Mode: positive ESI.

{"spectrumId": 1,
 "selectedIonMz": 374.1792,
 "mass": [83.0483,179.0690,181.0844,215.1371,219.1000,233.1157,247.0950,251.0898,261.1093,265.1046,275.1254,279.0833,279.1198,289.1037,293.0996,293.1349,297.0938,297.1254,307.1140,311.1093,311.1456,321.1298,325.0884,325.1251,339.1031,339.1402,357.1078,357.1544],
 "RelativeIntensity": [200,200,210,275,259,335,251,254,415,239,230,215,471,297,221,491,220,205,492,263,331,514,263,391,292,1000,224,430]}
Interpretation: Likely formula C17H24O8 ([M+NH4]+, ion C17H28NO8+). RT = 4.9 min

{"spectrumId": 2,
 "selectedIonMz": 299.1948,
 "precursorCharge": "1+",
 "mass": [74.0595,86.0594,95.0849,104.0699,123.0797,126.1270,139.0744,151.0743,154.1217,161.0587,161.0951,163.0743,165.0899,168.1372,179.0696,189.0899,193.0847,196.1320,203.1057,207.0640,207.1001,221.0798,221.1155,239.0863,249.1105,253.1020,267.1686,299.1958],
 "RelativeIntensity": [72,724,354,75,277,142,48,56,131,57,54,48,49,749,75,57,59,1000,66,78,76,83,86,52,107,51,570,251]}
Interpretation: Neutral losses: CH4O to 267.1686. Formula candidates: C15H27N2O4+ (84% of fragment height). Top candidate: [M+H]+ of C15H26N2O4. Under C15H27N2O4+: peaks explained: 267.1686 C14H23N2O3+, 221.1155 C13H17O3+, 207.1001 C12H15O3+, 203.1057 C13H15O2+, 196.1320 C11H18NO2+, 189.0899 C12H13O2+, 168.1372 C10H18NO+, 165.0899 C10H13O2+, 163.0743 C10H11O2+, 161.0951 C11H13O+, 161.0587 C10H9O2+, 154.1217 C9H16NO+, 151.0743 C9H11O2+, 139.0744 C8H11O2+, 126.1270 C8H16N+, 123.0797 C8H11O+, 104.0699 C4H10NO2+, 95.0849 C7H11+, 86.0594 C4H8NO+, 74.0595 C3H8NO+. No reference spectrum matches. RT = 5.2 min

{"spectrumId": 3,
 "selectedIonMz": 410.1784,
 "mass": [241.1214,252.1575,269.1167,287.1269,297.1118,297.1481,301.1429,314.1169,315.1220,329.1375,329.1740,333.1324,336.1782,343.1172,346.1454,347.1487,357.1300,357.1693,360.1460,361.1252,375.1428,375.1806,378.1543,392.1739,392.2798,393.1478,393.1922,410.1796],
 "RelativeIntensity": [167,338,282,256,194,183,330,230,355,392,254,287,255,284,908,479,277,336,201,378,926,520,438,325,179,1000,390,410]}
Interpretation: Composition C20H28NO8+; not identified further. RT = 5.5 min

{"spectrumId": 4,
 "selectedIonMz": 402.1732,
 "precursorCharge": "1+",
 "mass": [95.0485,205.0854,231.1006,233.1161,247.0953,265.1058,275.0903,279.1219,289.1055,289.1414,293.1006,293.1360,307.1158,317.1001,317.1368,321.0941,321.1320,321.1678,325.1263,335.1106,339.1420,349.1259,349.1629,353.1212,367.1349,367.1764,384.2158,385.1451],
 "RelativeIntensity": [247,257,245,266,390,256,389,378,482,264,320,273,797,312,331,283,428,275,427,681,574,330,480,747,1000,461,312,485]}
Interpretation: Likely formula C18H24O9 ([M+NH4]+, ion C18H28NO9+). Confidence 0.94. RT = 5.3 min.
Assigned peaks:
m/z 95.0485 C6H7O+
m/z 205.0854 C12H13O3+
m/z 233.1161 C14H17O3+
m/z 265.1058 C14H17O5+
m/z 275.0903 C15H15O5+
m/z 279.1219 C15H19O5+
m/z 289.1055 C16H17O5+
m/z 289.1414 C17H21O4+
m/z 293.1006 C15H17O6+
m/z 293.1360 C16H21O5+
m/z 307.1158 C16H19O6+
m/z 317.1001 C17H17O6+
m/z 321.0941 C16H17O7+
m/z 321.1320 C17H21O6+
m/z 325.1263 C16H21O7+
m/z 335.1106 C17H19O7+
m/z 339.1420 C17H23O7+
m/z 349.1259 C18H21O7+
m/z 353.1212 C17H21O8+

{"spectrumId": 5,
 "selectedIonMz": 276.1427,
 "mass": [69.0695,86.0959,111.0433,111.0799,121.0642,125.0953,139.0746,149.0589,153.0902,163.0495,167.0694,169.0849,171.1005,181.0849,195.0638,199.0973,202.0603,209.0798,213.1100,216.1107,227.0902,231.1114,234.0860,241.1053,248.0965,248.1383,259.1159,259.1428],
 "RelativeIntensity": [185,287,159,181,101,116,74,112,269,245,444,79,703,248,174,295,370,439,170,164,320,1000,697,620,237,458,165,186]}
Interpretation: Composition C12H22NO6+; not identified further. A better scan would help confirm this. Confidence 0.97. RT = 4.9 min.
Assigned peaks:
m/z 69.0695 C5H9+
m/z 111.0433 C6H7O2+
m/z 111.0799 C7H11O+
m/z 121.0642 C8H9O+
m/z 125.0953 C8H13O+
m/z 139.0746 C8H11O2+
m/z 149.0589 C9H9O2+
m/z 153.0902 C9H13O2+
m/z 167.0694 C9H11O3+
m/z 169.0849 C9H13O3+
m/z 171.1005 C9H15O3+
m/z 181.0849 C10H13O3+
m/z 195.0638 C10H11O4+
m/z 209.0798 C11H13O4+
m/z 213.1100 C11H17O4+
m/z 227.0902 C11H15O5+
m/z 241.1053 C12H17O5+
m/z 259.1159 C12H19O6+

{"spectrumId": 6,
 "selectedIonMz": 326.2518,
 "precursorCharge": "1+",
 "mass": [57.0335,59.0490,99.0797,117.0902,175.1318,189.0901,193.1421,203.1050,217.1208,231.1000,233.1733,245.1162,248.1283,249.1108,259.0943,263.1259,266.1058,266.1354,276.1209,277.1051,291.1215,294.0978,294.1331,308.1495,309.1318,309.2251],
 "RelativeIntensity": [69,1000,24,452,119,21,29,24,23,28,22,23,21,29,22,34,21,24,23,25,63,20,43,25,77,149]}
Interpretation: Likely PPG (5), CC(O)COC(C)COC(C)COC(C)COC(C)CO or a close isomer (C15H32O6, [M+NH4]+). Confidence 0.87. RT = 5.2 min.
Candidates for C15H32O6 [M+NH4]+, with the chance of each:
PPG (5), CC(O)COC(C)COC(C)COC(C)COC(C)CO: 0.42
OCCCOCCCOCCCOCCCOCCCO: 0.07
CC(O)COC(C)COCC(C)OCC(C)OCC(C)O: 0.05
CC(O)COCC(C)OC(C)COCC(C)OC(C)CO: 0.04
something else: 0.42
Assigned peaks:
m/z 57.0335 C3H5O+
m/z 59.0490 C3H7O+
m/z 117.0902 C6H13O2+
m/z 175.1318 C9H19O3+
m/z 309.2251 C15H33O6+

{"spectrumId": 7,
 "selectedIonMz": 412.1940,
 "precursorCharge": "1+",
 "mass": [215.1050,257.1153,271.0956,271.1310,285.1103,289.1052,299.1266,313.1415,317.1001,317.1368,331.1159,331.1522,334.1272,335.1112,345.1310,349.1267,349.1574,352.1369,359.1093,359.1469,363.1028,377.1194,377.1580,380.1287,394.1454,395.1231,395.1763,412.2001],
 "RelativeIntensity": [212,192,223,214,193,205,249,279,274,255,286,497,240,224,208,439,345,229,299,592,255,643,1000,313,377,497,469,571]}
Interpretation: Neutral losses: H2O + NH3 to 377.1580. No formula scored well. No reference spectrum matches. RT = 4.6 min

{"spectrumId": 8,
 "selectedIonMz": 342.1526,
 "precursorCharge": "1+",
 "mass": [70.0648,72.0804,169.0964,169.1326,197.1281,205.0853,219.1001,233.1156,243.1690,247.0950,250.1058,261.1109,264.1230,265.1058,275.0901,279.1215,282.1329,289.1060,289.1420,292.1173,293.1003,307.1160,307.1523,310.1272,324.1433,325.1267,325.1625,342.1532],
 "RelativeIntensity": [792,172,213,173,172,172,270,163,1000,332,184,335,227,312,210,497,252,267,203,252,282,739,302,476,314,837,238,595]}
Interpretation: Composition C16H24NO7+; not identified further. Confidence 1.00. RT = 4.6 min.
Assigned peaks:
m/z 205.0853 C12H13O3+
m/z 219.1001 C13H15O3+
m/z 233.1156 C14H17O3+
m/z 247.0950 C14H15O4+
m/z 250.1058 C13H16NO4+
m/z 261.1109 C15H17O4+
m/z 265.1058 C14H17O5+
m/z 275.0901 C15H15O5+
m/z 279.1215 C15H19O5+
m/z 282.1329 C14H20NO5+
m/z 289.1060 C16H17O5+
m/z 293.1003 C15H17O6+
m/z 307.1160 C16H19O6+
m/z 310.1272 C15H20NO6+
m/z 325.1267 C16H21O7+
m/z 342.1532 C16H24NO7+ precursor

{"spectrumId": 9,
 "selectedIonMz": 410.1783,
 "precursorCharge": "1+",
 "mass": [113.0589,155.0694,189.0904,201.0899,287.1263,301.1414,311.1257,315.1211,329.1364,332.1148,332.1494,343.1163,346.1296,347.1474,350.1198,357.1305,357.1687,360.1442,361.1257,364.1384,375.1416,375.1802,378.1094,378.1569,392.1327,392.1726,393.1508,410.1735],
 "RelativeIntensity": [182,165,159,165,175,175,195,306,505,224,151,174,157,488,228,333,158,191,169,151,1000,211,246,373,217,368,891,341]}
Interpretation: Likely formula C20H24O8 ([M+NH4]+, ion C20H28NO8+). Confidence 0.87. RT = 4.8 min.
Assigned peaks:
m/z 113.0589 C6H9O2+
m/z 155.0694 C8H11O3+
m/z 189.0904 C12H13O2+
m/z 201.0899 C13H13O2+
m/z 287.1263 C17H19O4+
m/z 301.1414 C18H21O4+
m/z 311.1257 C19H19O4+
m/z 315.1211 C18H19O5+
m/z 329.1364 C19H21O5+
m/z 343.1163 C19H19O6+
m/z 347.1474 C19H23O6+
m/z 357.1305 C20H21O6+
m/z 361.1257 C19H21O7+
m/z 375.1416 C20H23O7+

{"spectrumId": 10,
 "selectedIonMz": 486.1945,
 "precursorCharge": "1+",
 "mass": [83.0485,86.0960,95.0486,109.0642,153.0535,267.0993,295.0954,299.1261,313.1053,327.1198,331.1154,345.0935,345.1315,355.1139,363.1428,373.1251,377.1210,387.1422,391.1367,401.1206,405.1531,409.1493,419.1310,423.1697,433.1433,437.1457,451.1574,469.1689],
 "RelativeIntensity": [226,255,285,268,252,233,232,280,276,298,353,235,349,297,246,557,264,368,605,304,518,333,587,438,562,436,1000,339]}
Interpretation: Neutral losses: NH3 to 469.1689, H2O + NH3 to 451.1574. Small ions: 153.0535 C8H9O3+, 109.0642 C7H9O+, 95.0486 C6H7O+, 86.0960 C5H12N+, 83.0485 C5H7O+. Possible markers: 86.0960 (leucine or isoleucine immonium). No formula scored well. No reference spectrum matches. RT = 4.7 min

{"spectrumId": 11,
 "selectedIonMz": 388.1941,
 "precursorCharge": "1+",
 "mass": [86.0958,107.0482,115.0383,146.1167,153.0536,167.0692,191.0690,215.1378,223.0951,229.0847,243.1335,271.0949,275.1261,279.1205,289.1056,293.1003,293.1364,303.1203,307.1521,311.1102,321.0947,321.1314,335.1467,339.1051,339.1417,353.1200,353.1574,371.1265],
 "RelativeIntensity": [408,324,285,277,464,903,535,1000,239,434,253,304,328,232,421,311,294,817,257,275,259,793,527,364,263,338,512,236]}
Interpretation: Composition C18H30NO8+; not identified further. Confidence 0.95. RT = 5.6 min.
Assigned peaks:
m/z 107.0482 C7H7O+
m/z 115.0383 C5H7O3+
m/z 153.0536 C8H9O3+
m/z 167.0692 C9H11O3+
m/z 191.0690 C11H11O3+
m/z 223.0951 C12H15O4+
m/z 271.0949 C16H15O4+
m/z 275.1261 C16H19O4+
m/z 279.1205 C15H19O5+
m/z 289.1056 C16H17O5+
m/z 293.1003 C15H17O6+
m/z 293.1364 C16H21O5+
m/z 303.1203 C17H19O5+
m/z 307.1521 C17H23O5+
m/z 311.1102 C15H19O7+
m/z 321.1314 C17H21O6+
m/z 335.1467 C18H23O6+
m/z 339.1417 C17H23O7+
m/z 353.1574 C18H25O7+

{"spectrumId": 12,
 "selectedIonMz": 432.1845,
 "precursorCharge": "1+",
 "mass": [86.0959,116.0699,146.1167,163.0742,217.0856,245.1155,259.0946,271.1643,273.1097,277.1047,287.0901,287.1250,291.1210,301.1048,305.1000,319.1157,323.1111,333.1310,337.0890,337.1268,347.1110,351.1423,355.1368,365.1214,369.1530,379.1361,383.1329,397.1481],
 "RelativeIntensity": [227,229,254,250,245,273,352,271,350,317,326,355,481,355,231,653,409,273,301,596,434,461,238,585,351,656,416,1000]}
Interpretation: Composition C19H30NO10+; not identified further. Confidence 0.95. RT = 4.8 min.
Assigned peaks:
m/z 163.0742 C10H11O2+
m/z 273.1097 C16H17O4+
m/z 287.0901 C16H15O5+
m/z 291.1210 C16H19O5+
m/z 301.1048 C17H17O5+
m/z 305.1000 C16H17O6+
m/z 319.1157 C17H19O6+
m/z 323.1111 C16H19O7+
m/z 333.1310 C18H21O6+
m/z 337.0890 C16H17O8+
m/z 337.1268 C17H21O7+
m/z 347.1110 C18H19O7+
m/z 351.1423 C18H23O7+
m/z 355.1368 C17H23O8+
m/z 365.1214 C18H21O8+
m/z 369.1530 C18H25O8+
m/z 379.1361 C19H23O8+

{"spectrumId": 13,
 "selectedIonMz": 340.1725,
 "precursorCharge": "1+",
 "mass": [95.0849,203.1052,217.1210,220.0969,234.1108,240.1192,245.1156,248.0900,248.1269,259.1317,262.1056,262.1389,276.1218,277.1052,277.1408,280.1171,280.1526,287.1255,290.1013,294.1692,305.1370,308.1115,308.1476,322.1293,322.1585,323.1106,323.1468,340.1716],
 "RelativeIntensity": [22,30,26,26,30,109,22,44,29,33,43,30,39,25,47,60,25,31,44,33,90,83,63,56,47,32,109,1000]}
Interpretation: Composition C17H26NO6+; not identified further. Confidence 1.00. RT = 5.0 min.
Assigned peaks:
m/z 95.0849 C7H11+
m/z 203.1052 C13H15O2+
m/z 217.1210 C14H17O2+
m/z 234.1108 C13H16NO3+
m/z 245.1156 C15H17O3+
m/z 248.1269 C14H18NO3+
m/z 259.1317 C16H19O3+
m/z 262.1056 C14H16NO4+
m/z 276.1218 C15H18NO4+
m/z 277.1052 C15H17O5+
m/z 277.1408 C16H21O4+
m/z 280.1171 C14H18NO5+
m/z 280.1526 C15H22NO4+
m/z 287.1255 C17H19O4+
m/z 294.1692 C16H24NO4+
m/z 305.1370 C17H21O5+
m/z 308.1476 C16H22NO5+
m/z 323.1468 C17H23O6+
m/z 340.1716 C17H26NO6+ precursor

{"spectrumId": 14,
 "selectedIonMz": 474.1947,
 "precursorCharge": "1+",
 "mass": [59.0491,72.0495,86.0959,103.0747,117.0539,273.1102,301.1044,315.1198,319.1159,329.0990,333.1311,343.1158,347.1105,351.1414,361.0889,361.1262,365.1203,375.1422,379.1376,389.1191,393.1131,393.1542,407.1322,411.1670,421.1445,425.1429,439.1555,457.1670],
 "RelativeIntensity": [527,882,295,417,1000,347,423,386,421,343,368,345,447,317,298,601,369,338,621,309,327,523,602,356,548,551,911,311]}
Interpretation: Best ion formula, uncertain: C21H32NO11+. Confidence 0.78. RT = 5.0 min.
Assigned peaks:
m/z 59.0491 C3H7O+
m/z 103.0747 C5H11O2+
m/z 117.0539 C5H9O3+
m/z 333.1311 C18H21O6+
m/z 343.1158 C19H19O6+
m/z 347.1105 C18H19O7+
m/z 351.1414 C18H23O7+
m/z 361.0889 C18H17O8+
m/z 361.1262 C19H21O7+
m/z 365.1203 C18H21O8+
m/z 375.1422 C20H23O7+
m/z 379.1376 C19H23O8+
m/z 407.1322 C20H23O9+
m/z 425.1429 C20H25O10+
m/z 457.1670 C21H29O11+

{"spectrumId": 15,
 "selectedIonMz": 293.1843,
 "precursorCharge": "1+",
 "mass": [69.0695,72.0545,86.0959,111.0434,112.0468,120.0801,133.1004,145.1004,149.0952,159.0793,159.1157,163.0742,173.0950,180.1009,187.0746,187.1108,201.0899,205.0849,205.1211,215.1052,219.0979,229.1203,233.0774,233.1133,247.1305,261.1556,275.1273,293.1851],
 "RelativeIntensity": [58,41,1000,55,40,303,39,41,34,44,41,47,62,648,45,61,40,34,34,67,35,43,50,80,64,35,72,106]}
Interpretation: Tentatively COC(=O)C(Cc1ccccc1)NC(=O)C(N)CC(C)C or a related isomer (C16H24N2O3, [M+H]+). Class: Carboxylic acids and derivatives. Confidence 0.52. RT = 5.1 min.
Candidates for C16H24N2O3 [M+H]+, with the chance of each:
COC(=O)C(Cc1ccccc1)NC(=O)C(N)CC(C)C: 0.39
something else: 0.61
Assigned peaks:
m/z 69.0695 C5H9+
m/z 86.0959 C5H12N+
m/z 111.0434 C6H7O2+
m/z 120.0801 C8H10N+
m/z 145.1004 C11H13+
m/z 159.0793 C11H11O+
m/z 159.1157 C12H15+
m/z 163.0742 C10H11O2+
m/z 173.0950 C12H13O+
m/z 180.1009 C10H14NO2+
m/z 187.1108 C13H15O+
m/z 201.0899 C13H13O2+
m/z 215.1052 C14H15O2+
m/z 229.1203 C15H17O2+
m/z 247.1305 C15H19O3+
m/z 293.1851 C16H25N2O3+ precursor

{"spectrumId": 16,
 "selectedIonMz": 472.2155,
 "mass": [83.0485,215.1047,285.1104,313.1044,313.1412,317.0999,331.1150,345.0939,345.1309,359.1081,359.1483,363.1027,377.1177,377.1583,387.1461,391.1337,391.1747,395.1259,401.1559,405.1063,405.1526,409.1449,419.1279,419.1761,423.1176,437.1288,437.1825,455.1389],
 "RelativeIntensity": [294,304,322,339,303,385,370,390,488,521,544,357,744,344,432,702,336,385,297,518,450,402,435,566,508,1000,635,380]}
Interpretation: Composition C22H34NO10+; not identified further. Some main peaks are unassigned, so the spectrum may be mixed. RT = 5.0 min

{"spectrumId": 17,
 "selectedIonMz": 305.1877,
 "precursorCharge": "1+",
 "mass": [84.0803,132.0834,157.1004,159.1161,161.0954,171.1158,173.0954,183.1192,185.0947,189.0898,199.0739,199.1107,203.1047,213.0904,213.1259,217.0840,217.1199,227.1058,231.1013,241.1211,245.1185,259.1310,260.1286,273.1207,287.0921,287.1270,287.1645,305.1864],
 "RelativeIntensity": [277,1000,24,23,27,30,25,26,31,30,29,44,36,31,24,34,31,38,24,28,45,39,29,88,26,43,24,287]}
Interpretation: Small ions: 84.0803 C5H10N+. Possible markers: 84.0803 (lysine or pipecolate immonium). Formula candidates: C14H29N2O3S+ (45% of fragment height). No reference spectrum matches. RT = 5.0 min

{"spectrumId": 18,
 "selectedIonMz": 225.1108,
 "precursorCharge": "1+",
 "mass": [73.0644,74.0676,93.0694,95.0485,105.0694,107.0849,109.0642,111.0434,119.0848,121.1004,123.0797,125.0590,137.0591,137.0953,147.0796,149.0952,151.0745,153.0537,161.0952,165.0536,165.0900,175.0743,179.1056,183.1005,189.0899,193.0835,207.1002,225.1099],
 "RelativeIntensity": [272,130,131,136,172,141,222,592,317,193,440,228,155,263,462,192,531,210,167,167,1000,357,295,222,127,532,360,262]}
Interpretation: Likely formula C12H16O4 ([M+H]+, ion C12H17O4+). Confidence 0.83. RT = 4.5 min.
Assigned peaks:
m/z 73.0644 C4H9O+
m/z 93.0694 C7H9+
m/z 95.0485 C6H7O+
m/z 105.0694 C8H9+
m/z 107.0849 C8H11+
m/z 109.0642 C7H9O+
m/z 111.0434 C6H7O2+
m/z 119.0848 C9H11+
m/z 121.1004 C9H13+
m/z 123.0797 C8H11O+
m/z 125.0590 C7H9O2+
m/z 137.0591 C8H9O2+
m/z 137.0953 C9H13O+
m/z 147.0796 C10H11O+
m/z 149.0952 C10H13O+
m/z 151.0745 C9H11O2+
m/z 153.0537 C8H9O3+
m/z 161.0952 C11H13O+
m/z 165.0536 C9H9O3+
m/z 165.0900 C10H13O2+
m/z 175.0743 C11H11O2+
m/z 179.1056 C11H15O2+
m/z 183.1005 C10H15O3+
m/z 189.0899 C12H13O2+
m/z 207.1002 C12H15O3+
m/z 225.1099 C12H17O4+ precursor

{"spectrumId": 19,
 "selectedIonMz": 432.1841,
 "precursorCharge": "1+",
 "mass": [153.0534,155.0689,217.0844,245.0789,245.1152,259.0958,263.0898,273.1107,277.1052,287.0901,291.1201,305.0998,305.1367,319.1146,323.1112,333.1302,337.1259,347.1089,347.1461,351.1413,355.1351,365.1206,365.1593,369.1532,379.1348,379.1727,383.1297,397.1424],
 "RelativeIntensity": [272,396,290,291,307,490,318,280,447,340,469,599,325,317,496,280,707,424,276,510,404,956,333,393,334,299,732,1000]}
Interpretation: Likely formula C19H26O10 ([M+NH4]+, ion C19H30NO10+). Confidence 0.92. RT = 5.6 min.
Assigned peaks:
m/z 153.0534 C8H9O3+
m/z 155.0689 C8H11O3+
m/z 217.0844 C13H13O3+
m/z 273.1107 C16H17O4+
m/z 287.0901 C16H15O5+
m/z 291.1201 C16H19O5+
m/z 305.0998 C16H17O6+
m/z 305.1367 C17H21O5+
m/z 323.1112 C16H19O7+
m/z 337.1259 C17H21O7+
m/z 351.1413 C18H23O7+
m/z 365.1206 C18H21O8+
m/z 369.1532 C18H25O8+

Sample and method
Listed for the study as a whole: environmental samples, Synechococcus
Instrument: Q Exactive Plus
Study design: Interlaboratory comparison of LC-MS analysis of marine dissolved organic matter and algal extracts. Samples include an algal extract (A), a marine sample (M), and mixtures of the algal extract spiked into M at different amounts, run in triplicate.
Preparation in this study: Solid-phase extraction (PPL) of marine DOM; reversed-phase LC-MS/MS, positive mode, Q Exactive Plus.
Material: marine dissolved organic matter
Method: positive mode MS2, Q Exactive Plus
Project: DOM Inter-Laboratory-LCMS-2021-Lab030
